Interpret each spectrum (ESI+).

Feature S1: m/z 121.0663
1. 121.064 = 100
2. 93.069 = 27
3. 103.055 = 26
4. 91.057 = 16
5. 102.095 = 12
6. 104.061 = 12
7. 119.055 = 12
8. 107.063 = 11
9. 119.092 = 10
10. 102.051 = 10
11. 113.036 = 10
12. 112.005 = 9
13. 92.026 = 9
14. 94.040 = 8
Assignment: Mass differences fit H2O to 103.055. Main product ions: 103.055 C8H7+, 93.069 C7H9+. The ion is C8H9O+. Retention time: 0.3 min.

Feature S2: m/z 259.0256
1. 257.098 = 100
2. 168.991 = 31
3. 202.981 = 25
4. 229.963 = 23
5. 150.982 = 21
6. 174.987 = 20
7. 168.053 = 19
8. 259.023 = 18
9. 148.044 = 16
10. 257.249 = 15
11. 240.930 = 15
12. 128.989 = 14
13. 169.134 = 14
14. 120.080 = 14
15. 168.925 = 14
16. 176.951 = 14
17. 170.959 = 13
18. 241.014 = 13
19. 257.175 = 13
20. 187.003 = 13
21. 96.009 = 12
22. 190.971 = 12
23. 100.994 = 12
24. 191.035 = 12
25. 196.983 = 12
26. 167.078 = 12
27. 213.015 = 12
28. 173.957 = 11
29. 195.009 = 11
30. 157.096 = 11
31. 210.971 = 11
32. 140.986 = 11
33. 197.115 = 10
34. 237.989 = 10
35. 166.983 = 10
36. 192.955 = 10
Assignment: Mass differences fit H2O to 241.014, CH2O2 + H2O to 195.009. Low-mass fragments fit 96.009 C4H2NO2+. Retention time: 0.4 min.

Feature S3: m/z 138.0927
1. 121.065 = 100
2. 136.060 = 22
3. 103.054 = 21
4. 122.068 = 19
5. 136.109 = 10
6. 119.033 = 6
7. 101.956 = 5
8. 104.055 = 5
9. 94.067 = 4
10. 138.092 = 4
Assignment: Mass differences fit NH3 to 121.065, H2O + NH3 to 103.054. The ion is C8H12NO+. This scan alone may not settle the call. Confidence 0.97. Retention time: 0.4 min.

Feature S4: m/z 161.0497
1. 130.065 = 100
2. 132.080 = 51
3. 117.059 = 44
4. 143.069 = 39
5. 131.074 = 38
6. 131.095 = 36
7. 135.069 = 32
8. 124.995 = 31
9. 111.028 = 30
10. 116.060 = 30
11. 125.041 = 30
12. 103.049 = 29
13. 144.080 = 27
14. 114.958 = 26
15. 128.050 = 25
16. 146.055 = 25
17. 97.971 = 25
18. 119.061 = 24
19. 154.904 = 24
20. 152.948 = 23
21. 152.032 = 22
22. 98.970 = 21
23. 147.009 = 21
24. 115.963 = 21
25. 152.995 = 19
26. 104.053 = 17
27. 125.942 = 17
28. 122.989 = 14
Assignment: Mass differences fit CO2 to 117.059. Retention time: 0.6 min.

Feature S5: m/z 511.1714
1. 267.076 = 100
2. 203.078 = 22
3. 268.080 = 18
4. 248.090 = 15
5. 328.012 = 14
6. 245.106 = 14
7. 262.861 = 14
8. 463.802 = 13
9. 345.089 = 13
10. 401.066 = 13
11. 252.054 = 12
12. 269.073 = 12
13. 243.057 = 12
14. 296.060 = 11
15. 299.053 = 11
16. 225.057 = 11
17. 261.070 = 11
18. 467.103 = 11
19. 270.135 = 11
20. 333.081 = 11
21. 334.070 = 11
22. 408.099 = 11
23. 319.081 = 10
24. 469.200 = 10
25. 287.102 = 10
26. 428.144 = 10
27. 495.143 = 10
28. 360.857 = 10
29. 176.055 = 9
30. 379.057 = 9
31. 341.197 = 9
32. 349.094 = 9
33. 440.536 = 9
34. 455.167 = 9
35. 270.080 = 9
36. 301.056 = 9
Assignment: Ion formula probably C20H32N4NaO6S2+. This scan alone may not settle the call. Confidence 0.72. Retention time: 0.8 min.
Chance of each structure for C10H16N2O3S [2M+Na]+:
0.30 Cyclo(L-Pro-OMet), C[S+]([O-])CCC1NC(=O)C2CCCN2C1=O
0.70 other

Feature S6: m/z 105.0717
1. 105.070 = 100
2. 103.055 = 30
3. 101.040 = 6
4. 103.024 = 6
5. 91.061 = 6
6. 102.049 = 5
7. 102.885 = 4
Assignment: Candidate ion formulas, none certain: C8H9+ (32% of fragment height). Retention time: 0.9 min.

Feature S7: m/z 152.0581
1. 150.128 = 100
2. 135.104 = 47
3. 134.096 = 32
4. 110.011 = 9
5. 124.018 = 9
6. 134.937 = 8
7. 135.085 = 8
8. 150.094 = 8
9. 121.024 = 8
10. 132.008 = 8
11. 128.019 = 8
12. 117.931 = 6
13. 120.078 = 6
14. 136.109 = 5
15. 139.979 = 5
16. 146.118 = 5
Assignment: The ion is C5H6N5O+. Much of the strong signal is not assigned to this ion. Retention time: 1.7 min.

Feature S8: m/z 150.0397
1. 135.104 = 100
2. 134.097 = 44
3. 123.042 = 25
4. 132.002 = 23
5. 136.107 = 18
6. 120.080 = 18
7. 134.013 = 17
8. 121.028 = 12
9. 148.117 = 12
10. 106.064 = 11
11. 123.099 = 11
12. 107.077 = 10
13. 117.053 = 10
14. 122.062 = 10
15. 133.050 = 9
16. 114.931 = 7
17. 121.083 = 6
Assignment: Unknown. Retention time: 2.1 min.

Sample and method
Organism or sample type: Veillonella oral taxon 158
Acquired on: maXis
Material: biofilm extract
Project: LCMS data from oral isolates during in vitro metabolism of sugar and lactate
Keywords: oral bacteria
